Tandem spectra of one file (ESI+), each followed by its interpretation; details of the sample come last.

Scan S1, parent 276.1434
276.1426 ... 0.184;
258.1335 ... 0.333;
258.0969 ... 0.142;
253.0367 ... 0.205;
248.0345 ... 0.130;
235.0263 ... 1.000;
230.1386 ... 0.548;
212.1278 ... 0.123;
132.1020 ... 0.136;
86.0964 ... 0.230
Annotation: Ion formula probably C12H22NO6+. This scan alone may not settle the call. Elutes at 113 s.
Peaks:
  86.0964 C5H12N+ loss of C7H10O6
  132.1020 C6H14NO2+ loss of C6H8O4
  212.1278 C11H18NO3+ loss of CH2O2 + H2O
  230.1386 C11H20NO4+ loss of CH2O2
  258.1335 C12H20NO5+ loss of H2O
  276.1426 precursor

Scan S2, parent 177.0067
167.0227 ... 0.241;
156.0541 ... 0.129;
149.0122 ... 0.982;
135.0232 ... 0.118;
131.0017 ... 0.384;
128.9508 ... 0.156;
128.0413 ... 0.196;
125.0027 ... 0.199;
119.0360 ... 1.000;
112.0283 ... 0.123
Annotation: Reads as metal adduct ion. This scan alone may not settle the call. Elutes at 114 s.

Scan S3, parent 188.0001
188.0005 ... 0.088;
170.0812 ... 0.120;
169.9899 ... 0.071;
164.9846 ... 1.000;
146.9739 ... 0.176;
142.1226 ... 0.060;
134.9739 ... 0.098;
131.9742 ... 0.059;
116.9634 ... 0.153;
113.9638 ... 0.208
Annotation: Reads as inorganic or metal-containing ion. Elutes at 114 s.

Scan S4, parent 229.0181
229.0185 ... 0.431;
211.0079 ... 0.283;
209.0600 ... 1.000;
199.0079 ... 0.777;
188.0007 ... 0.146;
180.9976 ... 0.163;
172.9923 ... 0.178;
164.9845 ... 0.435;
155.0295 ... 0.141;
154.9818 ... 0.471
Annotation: Mass differences fit H2O to 211.0079, CH2O to 199.0079. No confident formula. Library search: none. Elutes at 114 s.

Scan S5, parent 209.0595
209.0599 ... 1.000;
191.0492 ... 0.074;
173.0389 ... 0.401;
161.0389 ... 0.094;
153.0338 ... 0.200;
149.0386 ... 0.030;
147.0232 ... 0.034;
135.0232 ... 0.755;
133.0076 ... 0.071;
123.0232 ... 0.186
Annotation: Mass differences fit 2 H2O to 173.0389. Tentative formulas, best first: C14H9O2+ 0.81. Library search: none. Elutes at 115 s.

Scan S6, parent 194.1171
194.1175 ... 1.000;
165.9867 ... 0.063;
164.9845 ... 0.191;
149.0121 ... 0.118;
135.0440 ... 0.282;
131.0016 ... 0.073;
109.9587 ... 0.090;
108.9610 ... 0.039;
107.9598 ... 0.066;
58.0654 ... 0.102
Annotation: Ion formula probably C11H16NO2+. Elutes at 117 s.

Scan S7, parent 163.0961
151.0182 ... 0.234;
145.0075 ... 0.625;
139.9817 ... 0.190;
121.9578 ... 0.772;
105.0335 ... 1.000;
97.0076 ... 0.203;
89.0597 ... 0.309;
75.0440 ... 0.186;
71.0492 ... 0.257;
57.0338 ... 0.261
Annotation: Ion formula probably C7H15O4+. Much of the strong signal is not assigned to this ion. Elutes at 118 s.

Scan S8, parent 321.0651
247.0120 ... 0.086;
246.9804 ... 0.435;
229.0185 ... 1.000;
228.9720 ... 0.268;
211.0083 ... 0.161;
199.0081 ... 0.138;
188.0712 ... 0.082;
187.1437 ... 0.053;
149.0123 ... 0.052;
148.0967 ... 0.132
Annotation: Reads as iron adduct ion (FeC15H18N2ONa+). This scan alone may not settle the call. Elutes at 118 s.

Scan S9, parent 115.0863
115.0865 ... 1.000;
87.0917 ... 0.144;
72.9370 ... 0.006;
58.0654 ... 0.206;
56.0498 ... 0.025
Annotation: [M+H]+ of C5H10N2O; best candidate, uncertain: 1,3-Dimethyl-2-imidazolidinone, CN1CCN(C)C1=O. Elutes at 118 s.
Ranked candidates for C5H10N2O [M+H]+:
  0.68 1,3-Dimethyl-2-imidazolidinone, CN1CCN(C)C1=O
  0.07 1-methylpiperazin-2-one, CN1CCNCC1=O
  0.25 not listed
Peaks:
  56.0498 C3H6N+ loss of C2H5NO
  58.0654 C3H8N+ loss of C2H3NO
  87.0917 C4H11N2+ loss of CO
  115.0865 precursor

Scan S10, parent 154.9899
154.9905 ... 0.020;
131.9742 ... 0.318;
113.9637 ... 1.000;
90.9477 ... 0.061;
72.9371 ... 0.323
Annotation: Reads as inorganic or metal-containing ion. Elutes at 119 s.

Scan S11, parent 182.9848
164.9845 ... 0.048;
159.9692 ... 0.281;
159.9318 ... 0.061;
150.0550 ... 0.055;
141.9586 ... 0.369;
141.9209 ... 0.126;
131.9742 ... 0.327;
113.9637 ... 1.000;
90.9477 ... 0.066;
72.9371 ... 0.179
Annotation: Reads as inorganic or metal-containing ion. Elutes at 119 s.

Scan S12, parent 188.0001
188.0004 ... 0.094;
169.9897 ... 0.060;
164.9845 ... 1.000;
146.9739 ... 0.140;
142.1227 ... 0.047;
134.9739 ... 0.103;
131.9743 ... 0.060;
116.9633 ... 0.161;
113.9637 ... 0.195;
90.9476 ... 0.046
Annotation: Reads as inorganic or metal-containing ion. Elutes at 120 s.

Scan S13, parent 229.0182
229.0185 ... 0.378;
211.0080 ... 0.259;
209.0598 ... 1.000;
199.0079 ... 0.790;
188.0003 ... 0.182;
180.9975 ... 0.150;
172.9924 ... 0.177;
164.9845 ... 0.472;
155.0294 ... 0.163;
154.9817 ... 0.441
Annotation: Reads as iron adduct ion (FeC5H17O4S+). This scan alone may not settle the call. Elutes at 120 s.

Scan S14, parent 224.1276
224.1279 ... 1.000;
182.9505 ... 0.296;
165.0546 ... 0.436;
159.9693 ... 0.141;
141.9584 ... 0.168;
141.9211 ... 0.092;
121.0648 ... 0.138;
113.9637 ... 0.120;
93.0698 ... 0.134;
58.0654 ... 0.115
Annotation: Ion formula probably C12H18NO3+. This spectrum alone may not be enough to confirm it. Elutes at 120 s.

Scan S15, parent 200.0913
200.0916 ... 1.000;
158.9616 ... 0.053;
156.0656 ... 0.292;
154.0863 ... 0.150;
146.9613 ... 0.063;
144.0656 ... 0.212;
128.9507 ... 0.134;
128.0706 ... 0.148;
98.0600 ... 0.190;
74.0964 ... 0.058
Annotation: Ion formula probably C9H14NO4+. This scan alone may not settle the call. Elutes at 121 s.
Ranked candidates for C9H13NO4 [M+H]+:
  0.15 O=CCCN1C(=O)CCCC1C(=O)O (in silico)
  0.85 not listed
Peaks:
  98.0600 C5H8NO+ loss of C4H6O3
  128.0706 C6H10NO2+ loss of C3H4O2
  144.0656 C6H10NO3+ loss of C3H4O
  154.0863 C8H12NO2+ loss of CH2O2
  156.0656 C7H10NO3+ loss of C2H4O
  200.0916 precursor

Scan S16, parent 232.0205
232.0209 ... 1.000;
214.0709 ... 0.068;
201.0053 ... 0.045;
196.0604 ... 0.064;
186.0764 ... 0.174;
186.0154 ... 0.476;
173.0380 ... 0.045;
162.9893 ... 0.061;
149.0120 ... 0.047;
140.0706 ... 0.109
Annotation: Ion formula probably C7H10N3O2S2+. This spectrum alone may not be enough to confirm it. Elutes at 122 s.
Peaks:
  140.0706 C7H10NO2+ loss of N2S2
  173.0380 C6H9N2O2S+ loss of CHNS
  186.0154 C6H8N3S2+ loss of CH2O2
  232.0209 precursor

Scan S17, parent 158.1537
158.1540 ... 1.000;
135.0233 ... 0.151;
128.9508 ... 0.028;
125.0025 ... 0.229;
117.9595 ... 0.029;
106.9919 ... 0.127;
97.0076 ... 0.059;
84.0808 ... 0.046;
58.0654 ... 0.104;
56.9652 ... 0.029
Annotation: Ion formula probably C9H20NO+. This scan alone may not settle the call. Elutes at 123 s.

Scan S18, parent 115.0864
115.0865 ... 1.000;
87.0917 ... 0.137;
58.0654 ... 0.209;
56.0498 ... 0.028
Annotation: [M+H]+ of C5H10N2O; best candidate, uncertain: 1,3-Dimethyl-2-imidazolidinone, CN1CCN(C)C1=O. Elutes at 124 s.
Ranked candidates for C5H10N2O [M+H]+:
  0.68 1,3-Dimethyl-2-imidazolidinone, CN1CCN(C)C1=O
  0.07 1-methylpiperazin-2-one, CN1CCNCC1=O
  0.25 not listed
Peaks:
  56.0498 C3H6N+ loss of C2H5NO
  58.0654 C3H8N+ loss of C2H3NO
  87.0917 C4H11N2+ loss of CO
  115.0865 precursor

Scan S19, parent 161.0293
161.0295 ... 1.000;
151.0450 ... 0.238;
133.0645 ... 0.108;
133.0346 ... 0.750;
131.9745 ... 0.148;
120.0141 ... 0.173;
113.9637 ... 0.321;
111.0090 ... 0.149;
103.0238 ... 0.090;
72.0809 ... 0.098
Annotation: Mass differences fit CO to 133.0346. No confident formula. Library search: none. Elutes at 124 s.

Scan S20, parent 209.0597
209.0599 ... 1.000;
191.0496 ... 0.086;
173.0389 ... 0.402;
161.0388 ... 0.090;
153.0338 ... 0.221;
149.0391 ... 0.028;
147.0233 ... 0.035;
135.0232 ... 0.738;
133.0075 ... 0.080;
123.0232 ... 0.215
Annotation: Mass differences fit H2O to 191.0496, 2 H2O to 173.0389. No confident formula. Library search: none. Elutes at 125 s.

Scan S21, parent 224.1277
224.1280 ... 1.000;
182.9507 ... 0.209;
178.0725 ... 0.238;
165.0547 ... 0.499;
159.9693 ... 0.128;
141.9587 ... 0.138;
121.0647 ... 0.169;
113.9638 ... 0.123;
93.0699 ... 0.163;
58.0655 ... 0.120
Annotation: Ion formula probably C12H18NO3+. This scan alone may not settle the call. Elutes at 126 s.

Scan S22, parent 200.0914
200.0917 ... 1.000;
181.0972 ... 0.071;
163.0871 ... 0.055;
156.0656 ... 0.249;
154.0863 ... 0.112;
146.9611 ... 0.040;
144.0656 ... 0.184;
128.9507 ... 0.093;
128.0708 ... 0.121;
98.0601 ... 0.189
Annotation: C9H14NO4+; most likely C9H13NO4 as [M+H]+. No structure assigned. Class: Carboxylic acids and derivatives. Elutes at 127 s.
Ranked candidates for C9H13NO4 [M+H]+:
  0.19 O=CCCN1C(=O)CCCC1C(=O)O (in silico)
  0.81 not listed
Peaks:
  98.0601 C5H8NO+ loss of C4H6O3
  128.0708 C6H10NO2+ loss of C3H4O2
  144.0656 C6H10NO3+ loss of C3H4O
  154.0863 C8H12NO2+ loss of CH2O2
  156.0656 C7H10NO3+ loss of C2H4O
  200.0917 precursor

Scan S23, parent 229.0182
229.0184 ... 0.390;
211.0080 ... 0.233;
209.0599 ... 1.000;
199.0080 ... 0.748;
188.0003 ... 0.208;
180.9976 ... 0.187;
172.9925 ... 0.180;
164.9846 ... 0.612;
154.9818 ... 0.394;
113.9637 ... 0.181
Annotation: Reads as iron adduct ion (FeC5H17O4S+). This scan alone may not settle the call. Elutes at 128 s.

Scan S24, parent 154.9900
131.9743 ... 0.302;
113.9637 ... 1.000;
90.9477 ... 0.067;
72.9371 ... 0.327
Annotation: Reads as inorganic or metal-containing ion. Elutes at 128 s.

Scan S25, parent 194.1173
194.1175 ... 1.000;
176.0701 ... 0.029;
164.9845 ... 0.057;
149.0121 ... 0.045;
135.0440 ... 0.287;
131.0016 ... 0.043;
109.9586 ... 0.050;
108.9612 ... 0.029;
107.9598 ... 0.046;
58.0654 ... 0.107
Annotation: Ion formula probably C11H16NO2+. Elutes at 128 s.
Ranked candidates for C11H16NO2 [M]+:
  0.30 (4-carboxyphenyl)methyl-trimethylazanium, C[N+](C)(C)Cc1ccc(C(=O)O)cc1
  0.20 (3-carboxyphenyl)methyl-trimethylazanium, C[N+](C)(C)Cc1cccc(C(=O)O)c1
  0.50 not listed
Peaks:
  58.0654 C3H8N+ loss of C8H8O2
  135.0440 C8H7O2+ loss of C3H9N
  194.1175 precursor

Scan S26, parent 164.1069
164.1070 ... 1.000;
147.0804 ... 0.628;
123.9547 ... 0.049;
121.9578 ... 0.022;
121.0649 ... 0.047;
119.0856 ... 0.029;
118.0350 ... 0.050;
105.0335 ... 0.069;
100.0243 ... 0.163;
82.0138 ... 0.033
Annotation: Ion formula probably C10H14NO+. Elutes at 129 s.
Peaks:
  105.0335 C7H5O+ loss of C3H9N
  119.0856 C9H11+ loss of CH3NO
  121.0649 C8H9O+ loss of C2H5N
  147.0804 C10H11O+ loss of NH3
  164.1070 precursor

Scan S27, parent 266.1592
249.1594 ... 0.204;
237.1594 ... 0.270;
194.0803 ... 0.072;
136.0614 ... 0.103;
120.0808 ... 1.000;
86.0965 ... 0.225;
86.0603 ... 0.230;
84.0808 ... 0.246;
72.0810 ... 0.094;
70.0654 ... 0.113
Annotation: Ion formula probably C11H24NO6+. This ion alone may not settle the call. Elutes at 130 s.
Peaks:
  70.0654 C4H8N+ loss of C7H16O6
  72.0810 C4H10N+ loss of C7H14O6
  84.0808 C5H10N+ loss of C6H14O6
  86.0603 C4H8NO+ loss of C7H16O5
  86.0965 C5H12N+ loss of C6H12O6
  120.0808 C8H10N+ loss of C3H14O6

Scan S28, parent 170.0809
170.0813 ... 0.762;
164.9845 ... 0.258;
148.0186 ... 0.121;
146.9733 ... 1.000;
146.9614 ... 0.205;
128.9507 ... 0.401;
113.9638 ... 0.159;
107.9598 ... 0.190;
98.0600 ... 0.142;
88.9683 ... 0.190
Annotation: Ion formula probably C8H12NO3+. This ion alone may not settle the call. Elutes at 130 s.

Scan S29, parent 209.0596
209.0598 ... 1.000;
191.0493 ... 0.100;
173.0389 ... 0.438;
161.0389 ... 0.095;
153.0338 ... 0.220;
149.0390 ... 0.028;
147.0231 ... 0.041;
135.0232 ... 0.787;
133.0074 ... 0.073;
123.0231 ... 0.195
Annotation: Mass differences fit H2O to 191.0493, 2 H2O to 173.0389. No confident formula. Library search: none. Elutes at 131 s.

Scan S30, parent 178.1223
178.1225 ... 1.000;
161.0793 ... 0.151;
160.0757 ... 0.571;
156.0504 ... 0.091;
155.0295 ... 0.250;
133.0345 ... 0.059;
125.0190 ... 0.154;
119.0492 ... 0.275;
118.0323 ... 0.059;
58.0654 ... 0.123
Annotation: Ion formula probably C11H16NO+. This scan alone may not settle the call. Elutes at 131 s.

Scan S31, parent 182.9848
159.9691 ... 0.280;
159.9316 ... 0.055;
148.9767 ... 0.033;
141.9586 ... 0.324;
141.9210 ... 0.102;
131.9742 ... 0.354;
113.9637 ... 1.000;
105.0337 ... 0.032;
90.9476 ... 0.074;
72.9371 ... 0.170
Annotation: Reads as inorganic or metal-containing ion. Elutes at 132 s.

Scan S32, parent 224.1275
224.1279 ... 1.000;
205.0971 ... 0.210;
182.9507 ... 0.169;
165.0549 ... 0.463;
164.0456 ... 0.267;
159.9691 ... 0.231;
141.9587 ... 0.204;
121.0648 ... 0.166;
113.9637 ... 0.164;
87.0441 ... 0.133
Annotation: Ion formula probably C12H18NO3+. Elutes at 132 s.

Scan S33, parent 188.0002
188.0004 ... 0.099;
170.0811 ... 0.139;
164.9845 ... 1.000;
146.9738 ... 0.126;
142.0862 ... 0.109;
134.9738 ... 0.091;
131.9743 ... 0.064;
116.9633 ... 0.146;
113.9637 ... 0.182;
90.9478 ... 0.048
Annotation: Reads as inorganic or metal-containing ion. Elutes at 133 s.

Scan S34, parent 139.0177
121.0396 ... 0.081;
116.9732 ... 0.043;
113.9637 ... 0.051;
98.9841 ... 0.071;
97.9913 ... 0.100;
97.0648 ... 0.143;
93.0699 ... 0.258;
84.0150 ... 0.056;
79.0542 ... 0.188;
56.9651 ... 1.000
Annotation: Reads as calcium adduct ion (CaC4H7N2O+). This scan alone may not settle the call. Elutes at 133 s.

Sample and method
Organism or sample type: Pan troglodytes
MS platform: Q Exactive
Method: LC-MS/MS, Q Exactive, DDA
Material: feces
Extract: 50% methanol
Study: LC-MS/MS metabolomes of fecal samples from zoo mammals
Keywords: Feces
Repository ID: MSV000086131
